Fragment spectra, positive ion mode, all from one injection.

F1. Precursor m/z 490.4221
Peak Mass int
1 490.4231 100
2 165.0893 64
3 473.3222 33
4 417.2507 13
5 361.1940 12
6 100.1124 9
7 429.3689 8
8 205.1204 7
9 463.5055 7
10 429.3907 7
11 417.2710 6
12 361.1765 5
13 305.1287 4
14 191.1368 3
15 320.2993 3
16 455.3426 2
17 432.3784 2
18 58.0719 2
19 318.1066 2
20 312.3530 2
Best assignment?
Best ion formula, uncertain: C31H56NO3+. This scan alone may not settle the call. Observed at 5.3 min.

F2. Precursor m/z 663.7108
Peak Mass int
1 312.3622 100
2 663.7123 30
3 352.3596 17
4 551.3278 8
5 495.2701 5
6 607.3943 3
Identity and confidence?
Best ion formula, uncertain: C44H91N2O+. Estimated probability 0.65. Observed at 5.3 min.
Peak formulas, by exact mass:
- 663.7123 C44H91N2O+ (precursor)
- 312.3622 C21H46N+

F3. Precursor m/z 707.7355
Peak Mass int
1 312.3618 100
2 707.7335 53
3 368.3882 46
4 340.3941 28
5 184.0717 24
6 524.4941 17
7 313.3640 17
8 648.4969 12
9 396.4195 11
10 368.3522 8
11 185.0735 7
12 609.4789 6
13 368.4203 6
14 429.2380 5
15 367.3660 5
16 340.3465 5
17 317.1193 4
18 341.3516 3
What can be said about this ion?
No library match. Tentative formulas, best first: C46H95N2O2+ (score 0.16, explains 56%). Observed at 5.3 min.

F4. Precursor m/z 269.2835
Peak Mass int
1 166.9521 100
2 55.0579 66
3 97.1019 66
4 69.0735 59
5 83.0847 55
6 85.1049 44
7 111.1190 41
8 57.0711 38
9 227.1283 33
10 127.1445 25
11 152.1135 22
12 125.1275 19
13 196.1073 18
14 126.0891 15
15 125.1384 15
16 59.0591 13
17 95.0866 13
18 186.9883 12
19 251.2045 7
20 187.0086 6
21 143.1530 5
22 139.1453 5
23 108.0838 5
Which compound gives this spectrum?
Best ion formula, uncertain: C18H37O+. This scan alone may not settle the call. Observed at 5.4 min.

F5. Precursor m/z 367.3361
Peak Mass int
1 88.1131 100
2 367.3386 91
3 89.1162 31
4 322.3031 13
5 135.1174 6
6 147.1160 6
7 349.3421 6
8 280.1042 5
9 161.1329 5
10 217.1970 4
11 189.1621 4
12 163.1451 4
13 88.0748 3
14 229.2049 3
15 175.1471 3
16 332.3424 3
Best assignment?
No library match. No formula scored well. Fragments with one fitting formula: 161.1329 C12H17+, 147.1160 C11H15+, 135.1174 C10H15+, 88.1131 C5H14N+. Observed at 5.4 min.

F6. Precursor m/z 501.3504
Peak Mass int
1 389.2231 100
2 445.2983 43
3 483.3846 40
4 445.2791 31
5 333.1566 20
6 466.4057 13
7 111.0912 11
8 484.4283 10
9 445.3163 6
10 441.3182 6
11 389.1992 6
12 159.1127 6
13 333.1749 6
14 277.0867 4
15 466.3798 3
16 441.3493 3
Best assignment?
The ion is C31H50O3P+. This scan alone may not settle the call. Observed at 5.4 min.

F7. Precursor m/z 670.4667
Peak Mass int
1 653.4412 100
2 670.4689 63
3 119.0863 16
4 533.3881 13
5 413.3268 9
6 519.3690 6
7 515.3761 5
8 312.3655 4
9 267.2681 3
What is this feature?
Likely formula C40H60O7 ([M+NH4]+, ion C40H64NO7+). Estimated probability 0.79. Observed at 5.4 min.
Peak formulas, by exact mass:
- 670.4689 C40H64NO7+ (precursor)
- 653.4412 C40H61O7+ (NH3 lost)
- 533.3881 C35H51NO3+•
- 519.3690 C31H51O6+
- 515.3761 C32H51O5+
- 413.3268 C24H45O5+
- 119.0863 C9H11+
Candidates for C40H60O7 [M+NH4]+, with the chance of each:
- CCCCCCCCCCCCCCCCCC(=O)OCC(O)C1OC(c2ccc(C)cc2)OC2COC(c3ccc(C)cc3)OC21 0.30
- CCCCCCCCCCCCCCCCCC(=O)OCC(O)C1OC(c2ccc(C)c(C)c2)OC2COC(c3ccccc3)OC21 (in silico) 0.03
- CCCCCCCCCCCCCCCC(=O)OCC(O)C1OC(c2ccc(CC)cc2)OC2COC(c3ccc(CC)cc3)OC21 (in silico) 0.03
- not listed 0.64

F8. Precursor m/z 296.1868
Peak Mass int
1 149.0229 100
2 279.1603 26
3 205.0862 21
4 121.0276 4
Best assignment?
[M+NH4]+ of C16H22O4; a weak lead is Dibutyl phthalate, CCCCOC(=O)c1ccccc1C(=O)OCCCC or something close to it. This scan alone may not settle the call. Estimated probability 0.57. Observed at 5.5 min.
Peak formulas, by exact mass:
- 279.1603 C16H23O4+ (NH3 lost)
- 149.0229 C8H5O3+
Candidates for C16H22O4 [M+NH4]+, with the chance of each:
- Dibutyl phthalate, CCCCOC(=O)c1ccccc1C(=O)OCCCC 0.57
- not listed 0.43

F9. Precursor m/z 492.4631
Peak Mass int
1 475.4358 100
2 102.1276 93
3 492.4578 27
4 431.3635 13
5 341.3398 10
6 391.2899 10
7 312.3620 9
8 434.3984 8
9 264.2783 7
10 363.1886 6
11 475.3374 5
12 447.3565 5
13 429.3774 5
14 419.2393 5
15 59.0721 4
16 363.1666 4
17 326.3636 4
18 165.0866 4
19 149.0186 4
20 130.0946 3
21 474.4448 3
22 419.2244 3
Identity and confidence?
Best ion formula, uncertain: C28H62NO5+. Estimated probability 0.54. Observed at 5.5 min.
Peak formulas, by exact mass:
- 492.4578 C28H62NO5+ (precursor)
- 475.4358 C28H59O5+ (NH3 lost)
- 312.3620 C21H46N+

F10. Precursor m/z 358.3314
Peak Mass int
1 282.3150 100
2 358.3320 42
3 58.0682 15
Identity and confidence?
Best ion formula, uncertain: C21H44NO3+. Estimated probability 0.69. Observed at 5.5 min.
Peak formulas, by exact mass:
- 358.3320 C21H44NO3+ (precursor)
- 282.3150 C19H40N+ (C2H4O3 lost)

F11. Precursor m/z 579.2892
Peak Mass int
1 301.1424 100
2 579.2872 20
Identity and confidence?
Best ion formula, uncertain: C32H44NaO8+. This scan alone may not settle the call. Estimated probability 0.67. Observed at 5.5 min.

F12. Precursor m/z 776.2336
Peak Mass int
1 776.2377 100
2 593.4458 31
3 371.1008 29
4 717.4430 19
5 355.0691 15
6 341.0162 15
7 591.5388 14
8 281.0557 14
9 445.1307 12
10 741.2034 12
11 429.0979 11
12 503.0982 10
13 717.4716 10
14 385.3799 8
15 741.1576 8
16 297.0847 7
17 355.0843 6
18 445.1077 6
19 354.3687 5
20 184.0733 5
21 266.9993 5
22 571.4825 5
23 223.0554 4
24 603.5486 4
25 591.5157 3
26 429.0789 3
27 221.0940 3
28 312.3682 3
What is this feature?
Reads as siloxane background ion. This scan alone may not settle the call. Estimated probability 0.93. Observed at 5.5 min.

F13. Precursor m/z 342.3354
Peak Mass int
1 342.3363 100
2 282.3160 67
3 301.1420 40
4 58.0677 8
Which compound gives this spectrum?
Best ion formula, uncertain: C21H44NO2+. Estimated probability 0.69. Observed at 5.6 min.
Peak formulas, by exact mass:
- 342.3363 C21H44NO2+ (precursor)
- 282.3160 C19H40N+ (C2H4O2 lost)

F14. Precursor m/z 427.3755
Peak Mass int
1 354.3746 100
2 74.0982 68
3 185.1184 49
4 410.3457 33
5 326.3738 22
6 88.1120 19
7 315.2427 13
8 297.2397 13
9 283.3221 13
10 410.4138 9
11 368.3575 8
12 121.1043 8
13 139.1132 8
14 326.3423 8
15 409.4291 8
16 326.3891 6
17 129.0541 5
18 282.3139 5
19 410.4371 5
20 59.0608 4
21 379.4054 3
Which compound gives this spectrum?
Likely formula C26H50O4 ([M+H]+, ion C26H51O4+). Observed at 5.6 min.

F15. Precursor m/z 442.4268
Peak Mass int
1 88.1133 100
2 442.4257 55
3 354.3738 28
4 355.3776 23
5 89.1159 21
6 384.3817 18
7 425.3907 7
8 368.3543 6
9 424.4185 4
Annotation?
Best ion formula, uncertain: C27H56NO3+. This scan alone may not settle the call. Observed at 5.6 min.

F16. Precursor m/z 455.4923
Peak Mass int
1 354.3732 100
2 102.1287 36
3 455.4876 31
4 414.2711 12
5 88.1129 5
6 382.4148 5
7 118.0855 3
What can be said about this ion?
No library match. Tentative formulas, best first: C29H63N2O+ (score 0.69, explains 57%). The first would be C29H62N2O as [M+H]+. Assuming C29H63N2O+: assigned ions: 354.3732 C23H48NO+, 102.1287 C6H16N+, 88.1129 C5H14N+. Observed at 5.6 min.

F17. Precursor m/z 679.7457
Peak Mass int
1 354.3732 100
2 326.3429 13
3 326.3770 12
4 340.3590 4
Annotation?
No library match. Tentative formulas, best first: C45H95N2O+ (score 0.18, explains 94%). Observed at 5.6 min.

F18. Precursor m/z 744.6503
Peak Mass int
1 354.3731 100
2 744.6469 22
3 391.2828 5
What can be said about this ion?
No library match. Tentative formulas, best first: C47H86NO5+ (score 0.78, explains 100%). The first would be C47H82O5 as [M+NH4]+. Assuming C47H86NO5+: fragments: 391.2828 C24H39O4+, 354.3731 C23H48NO+. Observed at 5.6 min.

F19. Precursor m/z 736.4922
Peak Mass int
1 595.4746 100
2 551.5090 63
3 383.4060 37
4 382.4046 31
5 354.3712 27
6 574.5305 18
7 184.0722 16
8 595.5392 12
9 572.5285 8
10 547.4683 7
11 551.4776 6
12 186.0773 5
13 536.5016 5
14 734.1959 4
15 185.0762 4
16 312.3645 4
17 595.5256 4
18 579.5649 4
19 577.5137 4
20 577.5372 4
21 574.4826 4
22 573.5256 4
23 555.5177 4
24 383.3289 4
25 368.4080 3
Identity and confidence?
The ion is C41H71NO8P+. This scan alone may not settle the call. Estimated probability 0.95. Observed at 5.6 min.
Peak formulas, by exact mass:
- 595.4746 C39H63O4+
- 574.5305 C38H70O3+•
- 551.5090 C38H65NO+•
- 536.5016 C34H66NO3+
- 382.4046 C25H52NO+
- 354.3712 C23H48NO+
- 184.0722 C5H15NO4P+

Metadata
Species: Mus musculus
Study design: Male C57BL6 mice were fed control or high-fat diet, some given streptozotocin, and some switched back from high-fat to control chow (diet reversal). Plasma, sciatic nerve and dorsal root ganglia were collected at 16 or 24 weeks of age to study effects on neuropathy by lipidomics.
Material: sciatic nerve
Strain: C57BL/6
Time: 24 weeks of age
Treatment: high-fat diet, diet reversed to control
Data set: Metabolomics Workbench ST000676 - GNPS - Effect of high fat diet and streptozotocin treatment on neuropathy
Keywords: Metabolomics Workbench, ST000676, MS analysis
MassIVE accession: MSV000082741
